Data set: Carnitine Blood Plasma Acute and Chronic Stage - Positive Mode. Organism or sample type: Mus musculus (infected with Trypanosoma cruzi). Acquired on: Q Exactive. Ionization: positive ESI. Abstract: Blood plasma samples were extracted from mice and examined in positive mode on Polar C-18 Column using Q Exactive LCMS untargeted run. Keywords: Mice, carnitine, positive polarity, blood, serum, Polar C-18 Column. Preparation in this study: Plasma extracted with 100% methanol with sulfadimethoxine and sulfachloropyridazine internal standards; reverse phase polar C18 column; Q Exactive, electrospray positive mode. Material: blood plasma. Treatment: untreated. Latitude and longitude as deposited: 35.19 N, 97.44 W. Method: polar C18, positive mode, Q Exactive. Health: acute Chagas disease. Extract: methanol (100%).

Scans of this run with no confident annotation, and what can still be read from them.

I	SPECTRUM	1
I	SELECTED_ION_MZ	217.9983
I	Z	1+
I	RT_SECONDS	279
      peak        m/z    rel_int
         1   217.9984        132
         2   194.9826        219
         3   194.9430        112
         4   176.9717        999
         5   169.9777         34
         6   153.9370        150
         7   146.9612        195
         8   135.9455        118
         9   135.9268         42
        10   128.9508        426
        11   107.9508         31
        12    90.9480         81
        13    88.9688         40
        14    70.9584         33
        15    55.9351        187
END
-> Likely inorganic or metal-containing ion. (p = 0.80)

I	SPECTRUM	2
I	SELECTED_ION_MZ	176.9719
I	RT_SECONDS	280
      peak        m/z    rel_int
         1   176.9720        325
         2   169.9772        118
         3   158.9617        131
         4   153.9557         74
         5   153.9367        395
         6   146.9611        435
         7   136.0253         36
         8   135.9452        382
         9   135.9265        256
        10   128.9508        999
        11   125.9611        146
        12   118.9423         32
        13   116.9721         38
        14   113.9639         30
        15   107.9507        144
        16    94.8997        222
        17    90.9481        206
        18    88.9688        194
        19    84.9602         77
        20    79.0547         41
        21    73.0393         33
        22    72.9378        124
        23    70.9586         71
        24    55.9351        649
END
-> Likely inorganic or metal-containing ion. (p = 0.80)

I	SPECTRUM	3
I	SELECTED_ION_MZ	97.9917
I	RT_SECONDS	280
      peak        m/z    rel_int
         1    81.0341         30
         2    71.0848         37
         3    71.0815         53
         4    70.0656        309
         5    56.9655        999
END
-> Likely inorganic or metal-containing ion. This scan alone may not settle the call. (p = 0.78)

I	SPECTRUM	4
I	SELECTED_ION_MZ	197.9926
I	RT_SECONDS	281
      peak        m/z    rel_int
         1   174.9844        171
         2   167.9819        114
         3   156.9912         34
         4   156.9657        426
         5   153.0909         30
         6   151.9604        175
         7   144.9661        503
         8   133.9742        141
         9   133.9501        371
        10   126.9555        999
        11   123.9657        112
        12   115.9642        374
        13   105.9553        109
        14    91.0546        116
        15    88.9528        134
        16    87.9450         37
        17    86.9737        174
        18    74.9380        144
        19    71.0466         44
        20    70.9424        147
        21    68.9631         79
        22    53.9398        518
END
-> Likely inorganic or metal-containing ion. (p = 0.80)

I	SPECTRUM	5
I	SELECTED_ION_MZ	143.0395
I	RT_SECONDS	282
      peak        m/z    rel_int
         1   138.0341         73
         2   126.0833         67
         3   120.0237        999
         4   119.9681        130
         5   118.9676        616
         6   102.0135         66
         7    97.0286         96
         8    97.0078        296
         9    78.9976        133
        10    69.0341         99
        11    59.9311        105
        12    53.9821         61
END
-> Fragments with one fitting formula: 69.0341 C4H5O+.

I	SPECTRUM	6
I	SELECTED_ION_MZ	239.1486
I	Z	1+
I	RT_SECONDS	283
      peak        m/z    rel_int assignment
         1   239.1480        146 precursor
         2   215.9283         40
         3   210.9218        198
         4   198.0016         51
         5   195.1226         36
         6   192.9106        197
         7   174.8999         39
         8   133.0859        476 C6H13O3+ (*CCOCCOCCO)
         9   107.0860         53   C8H11+
        10    89.0601        999 C4H9O2+ (*CCOCCO)
        11    81.0701         33
        12    79.0546         40
        13    69.0706         73    C5H9+
        14    56.9654         47
END
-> [M+H]+ of C10H22O6, probably pentaethylene glycol, OCCOCCOCCOCCOCCO. Likely class: Organooxygen compounds. (p = 0.88).
Candidates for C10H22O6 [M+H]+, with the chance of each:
- pentaethylene glycol, OCCOCCOCCOCCOCCO, p=0.88
- not listed, p=0.12

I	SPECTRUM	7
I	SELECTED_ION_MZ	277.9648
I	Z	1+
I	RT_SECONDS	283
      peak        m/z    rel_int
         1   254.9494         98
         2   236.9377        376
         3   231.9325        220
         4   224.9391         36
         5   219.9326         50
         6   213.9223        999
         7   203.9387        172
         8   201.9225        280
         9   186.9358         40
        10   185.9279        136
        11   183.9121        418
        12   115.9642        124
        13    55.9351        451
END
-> Likely inorganic or metal-containing ion. (p = 0.80)

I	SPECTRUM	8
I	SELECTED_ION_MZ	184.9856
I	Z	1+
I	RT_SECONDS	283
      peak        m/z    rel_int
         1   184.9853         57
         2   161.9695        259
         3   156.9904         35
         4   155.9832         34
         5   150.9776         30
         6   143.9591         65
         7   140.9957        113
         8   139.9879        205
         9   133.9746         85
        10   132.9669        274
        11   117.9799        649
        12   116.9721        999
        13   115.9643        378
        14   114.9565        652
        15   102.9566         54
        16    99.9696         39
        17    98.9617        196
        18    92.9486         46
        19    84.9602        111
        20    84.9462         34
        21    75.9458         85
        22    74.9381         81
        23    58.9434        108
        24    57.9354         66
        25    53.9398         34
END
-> Likely inorganic or metal-containing ion. (p = 0.80)
